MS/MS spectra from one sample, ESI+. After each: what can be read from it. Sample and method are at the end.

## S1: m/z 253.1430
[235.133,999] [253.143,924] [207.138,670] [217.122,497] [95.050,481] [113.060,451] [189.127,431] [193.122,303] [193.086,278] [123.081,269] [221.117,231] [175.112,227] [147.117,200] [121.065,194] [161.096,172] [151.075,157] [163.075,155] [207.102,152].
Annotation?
Likely formula C14H20O4 ([M+H]+, ion C14H21O4+). RT = 316 s.
Peaks:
  253.143 C14H21O4+ precursor
  235.133 C14H19O3+ loss of H2O
  221.117 C13H17O3+ loss of CH4O
  217.122 C14H17O2+ loss of 2 H2O
  207.138 C13H19O2+ loss of CH2O2
  207.102 C12H15O3+ loss of C2H6O
  193.122 C12H17O2+ loss of C2H4O2
  193.086 C11H13O3+ loss of C3H8O
  189.127 C13H17O+ loss of CH2O2 + H2O
  175.112 C12H15O+ loss of C2H6O3
  163.075 C10H11O2+ loss of C4H10O2
  161.096 C11H13O+ loss of C3H8O3
  151.075 C9H11O2+
  147.117 C11H15+
  123.081 C8H11O+
  121.065 C8H9O+
  113.060 C6H9O2+
  95.050 C6H7O+

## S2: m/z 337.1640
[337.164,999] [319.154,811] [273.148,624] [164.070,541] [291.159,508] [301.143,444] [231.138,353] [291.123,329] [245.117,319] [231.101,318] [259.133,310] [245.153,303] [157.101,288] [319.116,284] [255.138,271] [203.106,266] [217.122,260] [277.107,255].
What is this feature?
Likely formula C18H24O6 ([M+H]+, ion C18H25O6+). RT = 315 s.
Peaks:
  337.164 C18H25O6+ precursor
  291.123 C16H19O5+ loss of C2H6O
  277.107 C15H17O5+ loss of C3H8O
  273.148 C17H21O3+ loss of CH2O2 + H2O
  259.133 C16H19O3+ loss of C2H6O3
  255.138 C17H19O2+ loss of CH6O4
  245.153 C16H21O2+ loss of C2H4O4
  245.117 C15H17O3+ loss of C3H8O3
  231.138 C15H19O2+
  231.101 C14H15O3+
  217.122 C14H17O2+
  203.106 C13H15O2+
  157.101 C12H13+

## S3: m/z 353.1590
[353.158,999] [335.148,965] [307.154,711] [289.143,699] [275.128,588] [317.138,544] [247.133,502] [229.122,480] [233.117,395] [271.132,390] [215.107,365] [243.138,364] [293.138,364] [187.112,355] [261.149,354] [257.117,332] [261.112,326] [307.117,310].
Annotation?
Precursor loses CH2O2 to 307.154, C2H4O2 to 293.138, CH2O2 + H2O to 289.143. No confident formula. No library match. RT = 316 s

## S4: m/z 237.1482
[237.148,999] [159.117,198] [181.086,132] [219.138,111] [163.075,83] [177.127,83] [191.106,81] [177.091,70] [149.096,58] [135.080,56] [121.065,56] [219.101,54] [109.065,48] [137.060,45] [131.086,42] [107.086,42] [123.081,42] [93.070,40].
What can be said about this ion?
Likely formula C14H20O3 ([M+H]+, ion C14H21O3+). RT = 313 s.
Peaks:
  237.148 C14H21O3+ precursor
  219.138 C14H19O2+ loss of H2O
  191.106 C12H15O2+ loss of C2H6O
  181.086 C10H13O3+ loss of C4H8
  177.127 C12H17O+ loss of C2H4O2
  177.091 C11H13O2+ loss of C3H8O
  163.075 C10H11O2+ loss of C4H10O
  159.117 C12H15+ loss of C2H6O3
  149.096 C10H13O+ loss of C4H8O2
  137.060 C8H9O2+
  135.080 C9H11O+
  131.086 C10H11+
  123.081 C8H11O+
  121.065 C8H9O+
  109.065 C7H9O+
  107.086 C8H11+
  93.070 C7H9+

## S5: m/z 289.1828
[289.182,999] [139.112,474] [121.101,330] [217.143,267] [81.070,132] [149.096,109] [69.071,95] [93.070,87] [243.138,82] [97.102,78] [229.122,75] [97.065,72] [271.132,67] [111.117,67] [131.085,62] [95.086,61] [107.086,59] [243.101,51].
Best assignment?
Fragments with one fitting formula: 139.112 C9H15O+, 111.117 C8H15+, 97.102 C7H13+, 97.065 C6H9O+, 95.086 C7H11+, 81.070 C6H9+. No confident formula. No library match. RT = 304 s

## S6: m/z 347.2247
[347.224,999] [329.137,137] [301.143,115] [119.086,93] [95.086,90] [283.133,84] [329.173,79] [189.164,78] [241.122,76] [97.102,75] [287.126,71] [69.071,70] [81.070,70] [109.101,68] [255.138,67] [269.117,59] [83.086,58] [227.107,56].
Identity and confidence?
Fragments with one fitting formula: 119.086 C9H11+, 109.101 C8H13+, 97.102 C7H13+, 95.086 C7H11+, 83.086 C6H11+, 81.070 C6H9+. No confident formula. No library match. RT = 313 s

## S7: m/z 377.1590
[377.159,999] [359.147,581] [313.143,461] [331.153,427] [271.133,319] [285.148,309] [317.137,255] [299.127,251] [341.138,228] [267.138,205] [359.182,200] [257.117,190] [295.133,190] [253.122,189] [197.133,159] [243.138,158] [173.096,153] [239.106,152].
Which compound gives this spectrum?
Likely formula C20H24O7 ([M+H]+, ion C20H25O7+). RT = 302 s.
Peaks:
  377.159 C20H25O7+ precursor
  295.133 C19H19O3+ loss of CH6O4
  271.133 C17H19O3+
  267.138 C18H19O2+
  257.117 C16H17O3+
  253.122 C17H17O2+
  243.138 C16H19O2+
  197.133 C15H17+
  173.096 C12H13O+

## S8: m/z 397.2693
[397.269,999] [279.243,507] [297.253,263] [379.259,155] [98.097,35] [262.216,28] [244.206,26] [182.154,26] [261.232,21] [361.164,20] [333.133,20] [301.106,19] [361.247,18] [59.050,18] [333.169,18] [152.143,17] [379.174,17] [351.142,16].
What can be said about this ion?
Best ion formula, uncertain: C21H37N2O5+. RT = 301 s.
Peaks:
  397.269 C21H37N2O5+ precursor
  297.253 C17H33N2O2+
  279.243 C17H31N2O+
  261.232 C17H29N2+
  244.206 C17H26N+
  182.154 C11H20NO+
  98.097 C6H12N+

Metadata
Source given for the study: environmental samples
Mass spectrometer: QExactive+
Preparation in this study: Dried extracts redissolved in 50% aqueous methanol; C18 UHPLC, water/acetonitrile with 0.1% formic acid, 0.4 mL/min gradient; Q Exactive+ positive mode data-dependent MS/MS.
Material: seawater DOM extract (SPE PPL) mixed with algal extract
Treatment: DOM plus high algal extract (45 ug)
Study: DOM LCMS Interlab Ring Trial - Lab 9
